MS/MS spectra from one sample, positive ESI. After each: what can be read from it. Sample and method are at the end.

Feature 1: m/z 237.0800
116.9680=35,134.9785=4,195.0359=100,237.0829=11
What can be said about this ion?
Likely calcium adduct ion: CaC8H21O3S+. Estimated probability 0.93. Retention 4845 s.

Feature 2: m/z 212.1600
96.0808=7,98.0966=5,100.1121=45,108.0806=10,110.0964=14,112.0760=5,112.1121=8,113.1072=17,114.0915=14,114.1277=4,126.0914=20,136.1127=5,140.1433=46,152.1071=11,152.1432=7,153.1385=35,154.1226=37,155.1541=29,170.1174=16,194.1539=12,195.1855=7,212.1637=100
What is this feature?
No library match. No formula scored well. Retention 4862 s.

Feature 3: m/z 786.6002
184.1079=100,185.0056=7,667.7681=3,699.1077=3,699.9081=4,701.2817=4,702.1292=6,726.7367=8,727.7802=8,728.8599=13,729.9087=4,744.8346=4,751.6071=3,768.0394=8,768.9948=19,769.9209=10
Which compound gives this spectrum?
Tentative composition C44H85NO8P+. This scan alone may not settle the call. Retention 4820 s.

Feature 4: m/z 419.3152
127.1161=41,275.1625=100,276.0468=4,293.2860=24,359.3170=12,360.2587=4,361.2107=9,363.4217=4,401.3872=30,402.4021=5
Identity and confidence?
Fragment formulas: 293.2860 C20H37O+, 275.1625 C17H23O3+. Likely formula C26H42O4 ([M+H]+, ion C26H43O4+). Estimated probability 0.70. Retention 4819 s.

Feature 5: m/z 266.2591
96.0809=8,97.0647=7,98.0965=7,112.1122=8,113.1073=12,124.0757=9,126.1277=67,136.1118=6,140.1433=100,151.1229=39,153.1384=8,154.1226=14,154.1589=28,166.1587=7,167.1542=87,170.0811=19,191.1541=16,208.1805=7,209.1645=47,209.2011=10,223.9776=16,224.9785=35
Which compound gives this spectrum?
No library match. No formula scored well. By mass alone: 167.1542 C10H19N2+, 154.1589 C10H20N+, 151.1229 C9H15N2+, 140.1433 C9H18N+, 126.1277 C8H16N+. Retention 4834 s.

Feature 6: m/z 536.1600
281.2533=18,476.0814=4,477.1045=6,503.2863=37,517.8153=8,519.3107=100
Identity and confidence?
Likely siloxane background ion. This scan alone may not settle the call. Estimated probability 0.93. Retention 4855 s.

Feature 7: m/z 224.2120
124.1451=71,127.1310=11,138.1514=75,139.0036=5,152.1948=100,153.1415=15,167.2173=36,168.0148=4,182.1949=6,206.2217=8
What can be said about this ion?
Composition C13H26N3+; not identified further. This scan alone may not settle the call. Some main peaks are unassigned, so the spectrum may be mixed. Retention 4827 s.

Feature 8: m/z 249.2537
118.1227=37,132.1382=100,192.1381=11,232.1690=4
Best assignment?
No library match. No formula scored well. By mass alone: 132.1382 C7H18NO+, 118.1227 C6H16NO+. Retention 4823 s.

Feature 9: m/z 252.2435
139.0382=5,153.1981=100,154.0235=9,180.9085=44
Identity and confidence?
Composition C15H30N3+; not identified further. This scan alone may not settle the call. Some main peaks are unassigned, so the spectrum may be mixed. Retention 4852 s.

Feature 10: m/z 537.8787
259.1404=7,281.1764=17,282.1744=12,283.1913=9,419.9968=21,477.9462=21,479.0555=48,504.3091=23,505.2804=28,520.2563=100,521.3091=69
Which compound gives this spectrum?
Likely inorganic or metal-containing ion. This scan alone may not settle the call. Estimated probability 0.78. Retention 4826 s.

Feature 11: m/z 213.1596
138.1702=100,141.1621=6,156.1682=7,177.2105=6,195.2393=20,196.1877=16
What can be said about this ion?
Composition C11H21N2O2+; not identified further. This scan alone may not settle the call. Some main peaks are unassigned, so the spectrum may be mixed. Retention 4818 s.

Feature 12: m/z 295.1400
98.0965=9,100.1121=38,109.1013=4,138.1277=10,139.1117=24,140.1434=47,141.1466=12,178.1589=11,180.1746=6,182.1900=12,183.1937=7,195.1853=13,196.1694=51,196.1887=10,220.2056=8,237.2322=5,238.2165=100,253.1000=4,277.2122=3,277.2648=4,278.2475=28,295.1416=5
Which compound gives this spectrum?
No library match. No formula scored well. By mass alone: 140.1434 C9H18N+, 138.1277 C9H16N+, 100.1121 C6H14N+, 98.0965 C6H12N+. Retention 4821 s.

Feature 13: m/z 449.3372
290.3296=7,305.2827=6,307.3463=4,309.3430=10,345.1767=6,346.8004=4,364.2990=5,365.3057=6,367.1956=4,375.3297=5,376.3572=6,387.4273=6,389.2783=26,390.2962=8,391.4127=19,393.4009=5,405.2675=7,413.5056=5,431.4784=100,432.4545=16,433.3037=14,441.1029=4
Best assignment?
Tentative composition C26H45N2O4+. This scan alone may not settle the call. Some main peaks are unassigned, so the spectrum may be mixed. Retention 4839 s.

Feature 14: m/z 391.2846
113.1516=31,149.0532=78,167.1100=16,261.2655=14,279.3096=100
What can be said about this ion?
Tentative composition C24H39O4+. This scan alone may not settle the call. Some main peaks are unassigned, so the spectrum may be mixed. Retention 4859 s.

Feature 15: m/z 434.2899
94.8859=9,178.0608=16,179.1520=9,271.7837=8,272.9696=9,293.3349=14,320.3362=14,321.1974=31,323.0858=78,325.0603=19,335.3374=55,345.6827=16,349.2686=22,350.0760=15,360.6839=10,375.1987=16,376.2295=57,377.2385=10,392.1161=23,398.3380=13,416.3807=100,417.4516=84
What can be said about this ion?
Tentative composition C25H40NO5+. This scan alone may not settle the call. Some main peaks are unassigned, so the spectrum may be mixed. Retention 4828 s.

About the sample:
Source: Homo sapiens
Acquired on: LTQ Orbitrap Velos
Time: 0 h
Method: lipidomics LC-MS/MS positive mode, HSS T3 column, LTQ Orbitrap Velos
Treatment: icMERS-CoV infection
Material: primary human airway epithelial cells
Project: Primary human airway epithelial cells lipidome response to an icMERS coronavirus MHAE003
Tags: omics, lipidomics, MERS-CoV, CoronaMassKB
